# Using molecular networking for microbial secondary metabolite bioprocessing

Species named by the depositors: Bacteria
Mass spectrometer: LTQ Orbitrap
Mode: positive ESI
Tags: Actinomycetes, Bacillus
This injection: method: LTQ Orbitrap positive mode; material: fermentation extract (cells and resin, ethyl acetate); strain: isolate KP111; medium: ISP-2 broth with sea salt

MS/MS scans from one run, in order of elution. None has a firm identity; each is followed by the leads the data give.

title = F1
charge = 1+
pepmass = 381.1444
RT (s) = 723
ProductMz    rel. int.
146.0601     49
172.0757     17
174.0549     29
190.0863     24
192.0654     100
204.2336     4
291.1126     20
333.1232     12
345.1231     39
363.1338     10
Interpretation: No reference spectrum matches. No confident formula.

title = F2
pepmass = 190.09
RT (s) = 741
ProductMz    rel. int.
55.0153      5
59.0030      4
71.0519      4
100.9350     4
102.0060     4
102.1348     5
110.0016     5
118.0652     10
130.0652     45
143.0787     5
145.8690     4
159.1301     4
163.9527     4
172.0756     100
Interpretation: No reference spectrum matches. No confident formula.

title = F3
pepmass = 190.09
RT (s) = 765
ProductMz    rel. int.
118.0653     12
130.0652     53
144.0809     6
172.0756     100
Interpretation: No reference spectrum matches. No confident formula.

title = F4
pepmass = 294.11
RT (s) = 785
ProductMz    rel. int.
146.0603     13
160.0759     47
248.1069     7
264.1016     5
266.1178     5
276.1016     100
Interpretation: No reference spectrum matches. No confident formula.

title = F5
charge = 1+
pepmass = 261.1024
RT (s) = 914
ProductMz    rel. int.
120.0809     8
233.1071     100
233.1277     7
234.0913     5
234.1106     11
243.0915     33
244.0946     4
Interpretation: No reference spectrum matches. No confident formula. Fragments with one fitting formula: 120.0809 C8H10N+.

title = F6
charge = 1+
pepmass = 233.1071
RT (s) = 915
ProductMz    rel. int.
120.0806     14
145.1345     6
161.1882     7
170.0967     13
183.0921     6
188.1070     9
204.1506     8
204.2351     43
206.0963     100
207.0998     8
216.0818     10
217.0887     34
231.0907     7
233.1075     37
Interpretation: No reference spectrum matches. No confident formula. Fragments with one fitting formula: 170.0967 C12H12N+.

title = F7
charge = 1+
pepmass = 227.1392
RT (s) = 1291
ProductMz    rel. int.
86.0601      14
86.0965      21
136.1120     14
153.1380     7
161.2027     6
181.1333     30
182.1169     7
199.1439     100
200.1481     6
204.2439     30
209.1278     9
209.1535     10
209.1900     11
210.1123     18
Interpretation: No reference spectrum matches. No confident formula. Fragments with one fitting formula: 136.1120 C9H14N+, 86.0965 C5H12N+, 86.0601 C4H8NO+.

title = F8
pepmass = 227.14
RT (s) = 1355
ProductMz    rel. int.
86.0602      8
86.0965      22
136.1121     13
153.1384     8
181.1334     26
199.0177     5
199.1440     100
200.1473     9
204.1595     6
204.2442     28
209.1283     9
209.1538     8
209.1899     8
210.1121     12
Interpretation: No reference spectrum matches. No confident formula. Fragments with one fitting formula: 153.1384 C9H17N2+, 136.1121 C9H14N+, 86.0965 C5H12N+, 86.0602 C4H8NO+.

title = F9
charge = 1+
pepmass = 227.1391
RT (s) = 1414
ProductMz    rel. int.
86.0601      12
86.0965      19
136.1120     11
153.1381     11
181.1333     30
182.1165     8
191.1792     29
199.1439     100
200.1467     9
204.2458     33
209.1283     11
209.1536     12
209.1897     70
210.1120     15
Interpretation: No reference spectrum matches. No confident formula. Fragments with one fitting formula: 153.1381 C9H17N2+, 136.1120 C9H14N+, 86.0965 C5H12N+, 86.0601 C4H8NO+.

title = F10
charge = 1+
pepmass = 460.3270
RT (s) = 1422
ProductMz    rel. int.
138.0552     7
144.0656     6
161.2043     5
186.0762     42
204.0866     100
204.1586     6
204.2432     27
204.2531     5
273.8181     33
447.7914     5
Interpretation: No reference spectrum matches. No confident formula. Fragments with one fitting formula: 144.0656 C6H10NO3+, 138.0552 C7H8NO2+.

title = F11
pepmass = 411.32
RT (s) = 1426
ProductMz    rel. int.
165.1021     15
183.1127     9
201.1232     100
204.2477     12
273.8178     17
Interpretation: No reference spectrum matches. No confident formula. Fragments with one fitting formula: 165.1021 C9H13N2O+.

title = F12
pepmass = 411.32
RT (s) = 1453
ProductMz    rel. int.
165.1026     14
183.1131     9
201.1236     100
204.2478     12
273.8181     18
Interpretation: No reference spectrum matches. No confident formula.

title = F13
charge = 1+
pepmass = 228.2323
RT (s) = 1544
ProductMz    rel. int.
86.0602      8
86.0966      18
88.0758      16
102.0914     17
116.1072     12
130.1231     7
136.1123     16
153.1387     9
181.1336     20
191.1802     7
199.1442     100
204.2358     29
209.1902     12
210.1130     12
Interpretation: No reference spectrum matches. No confident formula. Fragments with one fitting formula: 116.1072 C6H14NO+, 102.0914 C5H12NO+, 88.0758 C4H10NO+, 86.0966 C5H12N+, 86.0602 C4H8NO+.

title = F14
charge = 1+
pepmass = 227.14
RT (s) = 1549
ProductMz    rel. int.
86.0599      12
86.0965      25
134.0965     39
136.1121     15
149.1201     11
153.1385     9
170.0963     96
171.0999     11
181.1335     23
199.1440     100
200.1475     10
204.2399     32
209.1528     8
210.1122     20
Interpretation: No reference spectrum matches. No confident formula. Fragments with one fitting formula: 170.0963 C12H12N+, 153.1385 C9H17N2+, 136.1121 C9H14N+, 134.0965 C9H12N+, 86.0965 C5H12N+, 86.0599 C4H8NO+.

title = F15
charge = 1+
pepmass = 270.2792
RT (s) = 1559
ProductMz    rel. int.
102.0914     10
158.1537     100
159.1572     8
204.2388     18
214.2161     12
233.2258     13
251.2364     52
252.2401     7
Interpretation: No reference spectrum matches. No confident formula. Fragments with one fitting formula: 158.1537 C9H20NO+, 102.0914 C5H12NO+.

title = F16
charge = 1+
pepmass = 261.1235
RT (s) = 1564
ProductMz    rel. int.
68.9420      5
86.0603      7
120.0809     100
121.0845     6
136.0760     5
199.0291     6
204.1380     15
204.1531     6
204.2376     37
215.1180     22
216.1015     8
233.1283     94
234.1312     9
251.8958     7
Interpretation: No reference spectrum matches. No confident formula. Fragments with one fitting formula: 120.0809 C8H10N+, 86.0603 C4H8NO+.

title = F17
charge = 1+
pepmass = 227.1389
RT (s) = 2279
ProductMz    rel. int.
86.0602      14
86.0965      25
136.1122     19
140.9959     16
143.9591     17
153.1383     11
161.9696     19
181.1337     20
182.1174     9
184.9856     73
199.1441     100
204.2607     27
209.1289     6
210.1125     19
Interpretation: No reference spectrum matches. No confident formula. Fragments with one fitting formula: 153.1383 C9H17N2+, 136.1122 C9H14N+, 86.0965 C5H12N+, 86.0602 C4H8NO+.

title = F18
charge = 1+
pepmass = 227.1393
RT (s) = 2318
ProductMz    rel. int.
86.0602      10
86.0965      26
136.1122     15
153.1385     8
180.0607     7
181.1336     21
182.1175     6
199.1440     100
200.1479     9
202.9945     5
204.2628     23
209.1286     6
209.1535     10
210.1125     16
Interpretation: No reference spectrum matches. No confident formula. Fragments with one fitting formula: 153.1385 C9H17N2+, 136.1122 C9H14N+, 86.0965 C5H12N+, 86.0602 C4H8NO+.
